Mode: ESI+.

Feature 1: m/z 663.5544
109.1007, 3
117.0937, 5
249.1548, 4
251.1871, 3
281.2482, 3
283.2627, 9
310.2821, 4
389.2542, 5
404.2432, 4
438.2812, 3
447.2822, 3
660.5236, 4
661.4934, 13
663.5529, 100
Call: Ion formula probably C41H75O6+. This scan alone may not settle the call. RT = 573 s

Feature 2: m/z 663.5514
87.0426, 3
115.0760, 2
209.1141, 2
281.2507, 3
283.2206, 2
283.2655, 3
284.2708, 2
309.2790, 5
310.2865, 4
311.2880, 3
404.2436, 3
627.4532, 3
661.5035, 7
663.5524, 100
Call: Ion formula probably C41H75O6+. This scan alone may not settle the call. RT = 574 s

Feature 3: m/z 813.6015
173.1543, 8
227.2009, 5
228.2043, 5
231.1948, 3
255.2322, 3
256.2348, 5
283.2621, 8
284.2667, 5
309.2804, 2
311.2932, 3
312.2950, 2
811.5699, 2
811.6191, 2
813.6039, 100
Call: Likely formula C44H86O11 ([M+Na]+, ion C44H86NaO11+). Another ion of the same compound would help confirm this. Confidence 0.70. RT = 577 s.
Peak assignments: 173.1543: C10H21O2+; 227.2009: C14H27O2+; 231.1948: C13H27O3+; 255.2322: C16H31O2+; 309.2804: C20H37O2+; 311.2932: C20H39O2+; 813.6039: C44H86NaO11+ precursor

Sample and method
Species: Homo sapiens
MS platform: maXis
Study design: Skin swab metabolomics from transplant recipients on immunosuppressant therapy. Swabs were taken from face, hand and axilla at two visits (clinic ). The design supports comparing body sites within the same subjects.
Clinical group: transplant recipients, chronic illness
Treatment: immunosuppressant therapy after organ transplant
Side: Left
Extract: methanol 100%
Material: hand skin swab
Time: lab visit
Method: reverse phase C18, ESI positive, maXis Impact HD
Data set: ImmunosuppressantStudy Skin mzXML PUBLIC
